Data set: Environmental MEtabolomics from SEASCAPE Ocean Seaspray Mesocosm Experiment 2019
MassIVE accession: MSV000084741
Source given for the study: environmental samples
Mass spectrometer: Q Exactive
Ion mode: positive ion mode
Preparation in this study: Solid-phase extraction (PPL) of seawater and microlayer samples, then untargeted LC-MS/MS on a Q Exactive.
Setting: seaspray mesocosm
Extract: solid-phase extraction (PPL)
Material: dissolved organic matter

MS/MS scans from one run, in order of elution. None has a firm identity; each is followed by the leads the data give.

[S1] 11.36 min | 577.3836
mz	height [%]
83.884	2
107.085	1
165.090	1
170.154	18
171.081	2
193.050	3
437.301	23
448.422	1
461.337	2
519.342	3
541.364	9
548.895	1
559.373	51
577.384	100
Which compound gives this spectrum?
Best ion formula, uncertain: C32H53N2O7+.
Peak assignments: 170.154 C10H20NO+; 193.050 C10H9O4+; 437.301 C24H41N2O5+; 461.337 C27H45N2O4+; 519.342 C29H47N2O6+; 559.373 C32H51N2O6+; 577.384 C32H53N2O7+ (precursor)

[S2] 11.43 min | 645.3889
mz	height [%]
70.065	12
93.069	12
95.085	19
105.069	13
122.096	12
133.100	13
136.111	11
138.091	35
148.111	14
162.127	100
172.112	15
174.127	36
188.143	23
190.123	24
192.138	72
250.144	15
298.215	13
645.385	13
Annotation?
Fragments with one fitting formula: 174.127 C12H16N+, 172.112 C12H14N+, 162.127 C11H16N+, 148.111 C10H14N+, 138.091 C8H12NO+, 136.111 C9H14N+, 133.100 C10H13+, 95.085 C7H11+, 93.069 C7H9+, 70.065 C4H8N+.

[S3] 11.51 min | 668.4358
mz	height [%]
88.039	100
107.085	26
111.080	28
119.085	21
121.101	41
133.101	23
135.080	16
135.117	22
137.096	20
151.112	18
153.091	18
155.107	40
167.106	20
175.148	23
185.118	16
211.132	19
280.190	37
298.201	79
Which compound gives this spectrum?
Best ion formula, uncertain: C36H62NO10+.
Peak assignments: 88.039 C3H6NO2+; 107.085 C8H11+; 111.080 C7H11O+; 119.085 C9H11+; 121.101 C9H13+; 133.101 C10H13+; 135.080 C9H11O+; 135.117 C10H15+; 137.096 C9H13O+; 151.112 C10H15O+; 153.091 C9H13O2+; 155.107 C9H15O2+; 167.106 C10H15O2+; 175.148 C13H19+; 185.118 C10H17O3+; 211.132 C12H19O3+; 280.190 C16H26NO3+; 298.201 C16H28NO4+

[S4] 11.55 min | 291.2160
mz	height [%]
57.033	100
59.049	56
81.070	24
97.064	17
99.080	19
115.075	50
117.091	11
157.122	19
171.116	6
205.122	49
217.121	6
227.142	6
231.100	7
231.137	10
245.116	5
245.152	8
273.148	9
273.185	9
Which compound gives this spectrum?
Tentatively C=CCOCC(C)OCC(C)OCC(C)OCC(C)O or a related isomer (C15H30O5, [M+H]+).
Candidates for C15H30O5 [M+H]+, with the chance of each: C=CCOCC(C)OCC(C)OCC(C)OCC(C)O, p=40%; 2-[2-[2-(2-prop-2-enoxypropoxy)propoxy]propoxy]propan-1-ol, C=CCOC(C)COC(C)COC(C)COC(C)CO, p=18%; something else, p=42%
Peak assignments: 57.033 C3H5O+; 59.049 C3H7O+; 81.070 C6H9+; 97.064 C6H9O+; 99.080 C6H11O+; 115.075 C6H11O2+; 117.091 C6H13O2+; 157.122 C9H17O2+

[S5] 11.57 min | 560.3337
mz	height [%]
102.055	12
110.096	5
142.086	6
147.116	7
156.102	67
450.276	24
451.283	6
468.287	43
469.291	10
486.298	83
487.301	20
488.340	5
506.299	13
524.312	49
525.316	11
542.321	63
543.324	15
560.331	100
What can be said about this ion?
Precursor loses 2 H2O to 524.312. Candidate ion formulas, none certain: C28H51NO8P+ 0.84; C33H47NNaO5+ 0.08. The first would be C28H50NO8P as [M+H]+. Assuming C28H51NO8P+: fragment formulas: 542.321 C28H49NO7P+, 524.312 C28H47NO6P+, 486.298 C25H45NO6P+, 468.287 C25H43NO5P+, 450.276 C25H41NO4P+, 156.102 C8H14NO2+, 147.116 C11H15+, 142.086 C7H12NO2+, 110.096 C7H12N+, 102.055 C4H8NO2+.

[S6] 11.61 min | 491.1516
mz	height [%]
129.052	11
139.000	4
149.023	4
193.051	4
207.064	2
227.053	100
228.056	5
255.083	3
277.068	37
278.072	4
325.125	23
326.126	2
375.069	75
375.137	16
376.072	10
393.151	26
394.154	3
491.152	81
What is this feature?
Ion C22H28NaO11+, likely [M+Na]+ of C22H28O11; structure open.
Peak assignments: 129.052 C4H10NaO3+; 227.053 C8H12NaO6+; 277.068 C12H14NaO6+; 325.125 C14H22NaO7+; 375.069 C16H16NaO9+; 393.151 C18H26NaO8+; 491.152 C22H28NaO11+ (precursor)

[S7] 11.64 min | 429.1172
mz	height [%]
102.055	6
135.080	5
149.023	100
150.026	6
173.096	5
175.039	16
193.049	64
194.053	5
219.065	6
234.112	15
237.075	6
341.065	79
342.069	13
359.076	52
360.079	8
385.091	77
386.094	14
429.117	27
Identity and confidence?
Ion C22H21O9+, likely [M+H]+ of C22H20O9; structure open.
Candidates for C22H20O9 [M+H]+, with the chance of each: O=C1OCCOCCOC(=O)c2cccc(c2)C(=O)OCCOC(=O)c2cccc1c2, p=27%; O=C1OCCOCCOC(=O)c2ccc(cc2)C(=O)OCCOC(=O)c2ccc1cc2, p=27%; something else, p=46%
Peak assignments: 135.080 C9H11O+; 149.023 C8H5O3+; 173.096 C12H13O+; 175.039 C10H7O3+; 193.049 C10H9O4+; 219.065 C12H11O4+; 237.075 C12H13O5+; 341.065 C18H13O7+; 359.076 C18H15O8+; 385.091 C20H17O8+; 429.117 C22H21O9+ (precursor)

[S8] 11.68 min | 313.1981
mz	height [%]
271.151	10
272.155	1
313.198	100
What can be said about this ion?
Ion C15H30NaO5+, likely [M+Na]+ of C15H30O5; structure open. This ion alone may not settle the call.
Peak assignments: 271.151 C12H24NaO5+; 313.198 C15H30NaO5+ (precursor)

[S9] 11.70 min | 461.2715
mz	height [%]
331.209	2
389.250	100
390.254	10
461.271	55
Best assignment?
Ion C21H42NaO9+, likely [M+Na]+ of C21H42O9; structure open.
Candidates for C21H42O9 [M+Na]+, with the chance of each: CC(O)COC(C)COC(C)COC(C)COC(C)COC(C)COCCC(=O)O, p=24%; CC(O)COC(C)COC(C)COC(C)COC(C)COC(C)COC(C)C(=O)O (in silico), p=11%; something else, p=65%
Peak assignments: 389.250 C18H38NaO7+; 461.271 C21H42NaO9+ (precursor)

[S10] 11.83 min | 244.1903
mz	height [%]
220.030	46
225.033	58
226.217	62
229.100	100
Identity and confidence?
Ion formula C13H26NO3+; adduct and structure open. A better scan would help confirm this.

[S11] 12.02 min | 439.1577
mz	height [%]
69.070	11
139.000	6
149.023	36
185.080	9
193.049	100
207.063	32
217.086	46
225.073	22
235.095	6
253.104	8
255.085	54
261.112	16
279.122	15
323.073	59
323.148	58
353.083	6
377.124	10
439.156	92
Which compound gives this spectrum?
Fragments with one fitting formula: 69.070 C5H9+. Candidate ion formulas, none certain: C19H28NaO10+ 0.17.

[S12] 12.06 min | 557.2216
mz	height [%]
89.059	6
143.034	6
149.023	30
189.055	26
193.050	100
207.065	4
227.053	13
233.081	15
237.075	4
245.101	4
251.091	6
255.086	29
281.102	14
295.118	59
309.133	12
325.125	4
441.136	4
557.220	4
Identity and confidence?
Ion C26H37O13+, likely [M+H]+ of C26H36O13; structure open. This ion alone may not settle the call.
Peak assignments: 89.059 C4H9O2+; 143.034 C6H7O4+; 149.023 C8H5O3+; 189.055 C11H9O3+; 193.050 C10H9O4+; 233.081 C13H13O4+; 251.091 C13H15O5+; 255.086 C12H15O6+; 281.102 C14H17O6+; 295.118 C15H19O6+; 309.133 C16H21O6+; 557.220 C26H37O13+ (precursor)

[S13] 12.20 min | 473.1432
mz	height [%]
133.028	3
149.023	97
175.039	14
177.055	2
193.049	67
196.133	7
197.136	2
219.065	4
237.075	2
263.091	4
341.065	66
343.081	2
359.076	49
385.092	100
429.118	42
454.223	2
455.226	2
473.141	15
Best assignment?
Tentatively O=C1OCCOCCOC(=O)c2cccc(c2)C(=O)OCCOCCOC(=O)c2cccc1c2 or a related isomer (C24H24O10, [M+H]+).
Candidates for C24H24O10 [M+H]+, with the chance of each: O=C1OCCOCCOC(=O)c2ccc(cc2)C(=O)OCCOCCOC(=O)c2ccc1cc2, p=30%; O=C1OCCOCCOC(=O)c2cccc(c2)C(=O)OCCOCCOC(=O)c2cccc1c2, p=10%; O=C1OCCOCCOC(=O)c2ccccc2C(=O)OCCOCCOC(=O)c2ccccc21, p=5%; something else, p=55%
Peak assignments: 149.023 C8H5O3+; 175.039 C10H7O3+; 193.049 C10H9O4+; 263.091 C14H15O5+; 341.065 C18H13O7+; 359.076 C18H15O8+; 385.092 C20H17O8+; 429.118 C22H21O9+; 473.141 C24H25O10+ (precursor)

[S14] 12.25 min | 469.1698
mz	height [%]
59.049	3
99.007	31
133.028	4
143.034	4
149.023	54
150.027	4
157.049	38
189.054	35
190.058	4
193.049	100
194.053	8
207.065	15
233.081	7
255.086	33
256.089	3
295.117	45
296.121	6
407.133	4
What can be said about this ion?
Ion C22H29O11+, likely [M+H]+ of C22H28O11; structure open.
Peak assignments: 99.007 C4H3O3+; 149.023 C8H5O3+; 157.049 C7H9O4+; 189.054 C11H9O3+; 193.049 C10H9O4+; 207.065 C11H11O4+; 233.081 C13H13O4+; 255.086 C12H15O6+; 295.117 C15H19O6+; 407.133 C20H23O9+

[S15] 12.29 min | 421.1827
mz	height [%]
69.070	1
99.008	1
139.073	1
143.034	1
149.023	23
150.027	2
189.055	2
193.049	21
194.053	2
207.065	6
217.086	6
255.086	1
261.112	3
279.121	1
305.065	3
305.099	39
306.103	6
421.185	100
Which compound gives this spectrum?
Ion C20H30NaO8+, likely [M+Na]+ of C20H30O8; structure open. Likely class: Benzene and substituted derivatives.
Candidates for C20H30O8 [M+Na]+, with the chance of each: bis[2-(2-ethoxyethoxy)ethyl] benzene-1,2-dicarboxylate, CCOCCOCCOC(=O)c1ccccc1C(=O)OCCOCCOCC, p=17%; bis[2-(2-ethoxyethoxy)ethyl] benzene-1,3-dicarboxylate, CCOCCOCCOC(=O)c1cccc(C(=O)OCCOCCOCC)c1, p=9%; bis[2-(2-ethoxyethoxy)ethyl] benzene-1,4-dicarboxylate, CCOCCOCCOC(=O)c1ccc(C(=O)OCCOCCOCC)cc1, p=8%; bis[1-(1-ethoxyethoxy)ethyl] benzene-1,4-dicarboxylate, CCOC(C)OC(C)OC(=O)c1ccc(C(=O)OC(C)OC(C)OCC)cc1, p=5%; bis[2,2-bis(hydroxymethyl)butyl] benzene-1,4-dicarboxylate, CCC(CO)(CO)COC(=O)c1ccc(C(=O)OCC(CC)(CO)CO)cc1, p=4%; something else, p=57%
Peak assignments: 149.023 C8H5O3+; 189.055 C11H9O3+; 193.049 C10H9O4+; 207.065 C11H11O4+; 217.086 C13H13O3+; 261.112 C15H17O4+; 305.099 C14H18NaO6+; 421.185 C20H30NaO8+ (precursor)

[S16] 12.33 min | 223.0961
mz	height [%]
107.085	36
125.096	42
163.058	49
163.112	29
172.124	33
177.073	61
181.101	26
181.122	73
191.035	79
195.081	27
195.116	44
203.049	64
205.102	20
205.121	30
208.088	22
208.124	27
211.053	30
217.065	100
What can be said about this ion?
Ion formula C12H15O4+; adduct and structure open. A better scan would help confirm this.

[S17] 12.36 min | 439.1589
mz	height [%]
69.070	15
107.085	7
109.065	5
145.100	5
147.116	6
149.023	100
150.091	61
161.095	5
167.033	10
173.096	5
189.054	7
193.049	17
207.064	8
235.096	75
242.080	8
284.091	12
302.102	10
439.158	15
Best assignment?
Best ion formula, uncertain: C21H27O10+.
Peak assignments: 69.070 C5H9+; 107.085 C8H11+; 109.065 C7H9O+; 147.116 C11H15+; 149.023 C8H5O3+; 161.095 C11H13O+; 167.033 C8H7O4+; 173.096 C12H13O+; 189.054 C11H9O3+; 193.049 C10H9O4+; 235.096 C13H15O4+; 439.158 C21H27O10+ (precursor)

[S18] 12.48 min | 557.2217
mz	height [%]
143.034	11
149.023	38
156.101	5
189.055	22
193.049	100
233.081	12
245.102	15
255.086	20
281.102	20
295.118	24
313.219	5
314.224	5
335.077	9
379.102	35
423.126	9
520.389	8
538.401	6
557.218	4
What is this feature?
Best ion formula, uncertain: C26H37O13+.
Peak assignments: 143.034 C6H7O4+; 149.023 C8H5O3+; 189.055 C11H9O3+; 193.049 C10H9O4+; 233.081 C13H13O4+; 245.102 C11H17O6+; 255.086 C12H15O6+; 281.102 C14H17O6+; 295.118 C15H19O6+; 379.102 C18H19O9+; 557.218 C26H37O13+ (precursor)

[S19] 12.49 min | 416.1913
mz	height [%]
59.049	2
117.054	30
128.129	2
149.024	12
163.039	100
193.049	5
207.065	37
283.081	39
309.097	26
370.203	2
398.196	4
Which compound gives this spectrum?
Ion C19H30NO9+, likely [M+NH4]+ of C19H26O9; structure open.
Peak assignments: 117.054 C5H9O3+; 149.024 C8H5O3+; 163.039 C9H7O3+; 193.049 C10H9O4+; 207.065 C11H11O4+; 283.081 C13H15O7+

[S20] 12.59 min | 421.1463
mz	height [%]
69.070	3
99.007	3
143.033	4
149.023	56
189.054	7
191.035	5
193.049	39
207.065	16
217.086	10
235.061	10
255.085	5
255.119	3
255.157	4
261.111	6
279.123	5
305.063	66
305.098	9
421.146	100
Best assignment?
Ion C19H26NaO9+, likely [M+Na]+ of C19H26O9; structure open.
Peak assignments: 69.070 C5H9+; 99.007 C4H3O3+; 143.033 C6H7O4+; 149.023 C8H5O3+; 189.054 C11H9O3+; 193.049 C10H9O4+; 207.065 C11H11O4+; 217.086 C13H13O3+; 255.085 C12H15O6+; 255.119 C11H20NaO5+; 261.111 C15H17O4+; 305.063 C13H14NaO7+; 421.146 C19H26NaO9+ (precursor)

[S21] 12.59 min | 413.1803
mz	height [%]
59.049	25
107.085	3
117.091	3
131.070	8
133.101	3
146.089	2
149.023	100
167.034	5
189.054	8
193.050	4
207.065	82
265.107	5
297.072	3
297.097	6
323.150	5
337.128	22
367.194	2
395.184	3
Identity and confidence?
Ion C20H29O9+, likely [M+H]+ of C20H28O9; structure open.
Peak assignments: 59.049 C3H7O+; 131.070 C6H11O3+; 149.023 C8H5O3+; 167.034 C8H7O4+; 189.054 C11H9O3+; 193.050 C10H9O4+; 207.065 C11H11O4+; 265.107 C14H17O5+; 297.097 C14H17O7+; 337.128 C17H21O7+

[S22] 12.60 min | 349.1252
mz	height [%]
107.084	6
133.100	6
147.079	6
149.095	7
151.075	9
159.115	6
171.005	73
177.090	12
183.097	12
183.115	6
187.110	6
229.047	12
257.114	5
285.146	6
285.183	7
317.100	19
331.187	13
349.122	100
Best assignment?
Precursor loses CH4O to 317.100. Fragments with one fitting formula: 151.075 C9H11O2+. Candidate ion formulas, none certain: C16H22NaO7+ 0.11.

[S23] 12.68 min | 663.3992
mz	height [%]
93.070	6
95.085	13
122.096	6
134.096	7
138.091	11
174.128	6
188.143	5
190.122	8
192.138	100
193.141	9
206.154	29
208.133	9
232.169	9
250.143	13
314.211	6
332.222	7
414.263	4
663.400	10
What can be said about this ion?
Fragments with one fitting formula: 174.128 C12H16N+, 138.091 C8H12NO+, 134.096 C9H12N+, 122.096 C8H12N+, 95.085 C7H11+, 93.070 C7H9+. Candidate ion formulas, none certain: C39H55N2O7+ 0.31.

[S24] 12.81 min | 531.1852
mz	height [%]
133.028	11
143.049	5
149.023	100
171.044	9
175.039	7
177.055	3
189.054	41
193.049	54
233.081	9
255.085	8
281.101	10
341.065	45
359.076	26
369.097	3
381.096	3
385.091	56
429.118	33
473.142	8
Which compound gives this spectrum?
Best ion formula, uncertain: C27H31O11+.
Peak assignments: 133.028 C8H5O2+; 143.049 C10H7O+; 149.023 C8H5O3+; 171.044 C11H7O2+; 175.039 C10H7O3+; 189.054 C11H9O3+; 193.049 C10H9O4+; 233.081 C13H13O4+; 255.085 C12H15O6+; 281.101 C14H17O6+; 341.065 C18H13O7+; 359.076 C18H15O8+; 385.091 C20H17O8+; 429.118 C22H21O9+; 473.142 C24H25O10+

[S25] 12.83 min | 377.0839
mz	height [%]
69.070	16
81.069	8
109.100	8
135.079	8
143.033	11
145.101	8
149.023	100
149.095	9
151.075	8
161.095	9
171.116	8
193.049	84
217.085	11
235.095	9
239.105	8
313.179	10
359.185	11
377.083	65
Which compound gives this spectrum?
Best ion formula, uncertain: C16H18NaO9+. A better scan would help confirm this.
Candidates for C16H18O9 [M+Na]+, with the chance of each: Scopolin, COc1cc2ccc(=O)oc2cc1OC1OC(CO)C(O)C(O)C1O, p=18%; Magnolioside, COc1cc2oc(=O)ccc2cc1OC1OC(CO)C(O)C(O)C1O, p=3%; something else, p=79%
Peak assignments: 69.070 C5H9+; 81.069 C6H9+; 109.100 C8H13+; 135.079 C9H11O+; 143.033 C6H7O4+; 145.101 C11H13+; 149.023 C8H5O3+; 149.095 C10H13O+; 151.075 C9H11O2+; 161.095 C11H13O+; 171.116 C13H15+; 193.049 C10H9O4+; 217.085 C13H13O3+; 235.095 C13H15O4+; 377.083 C16H18NaO9+ (precursor)
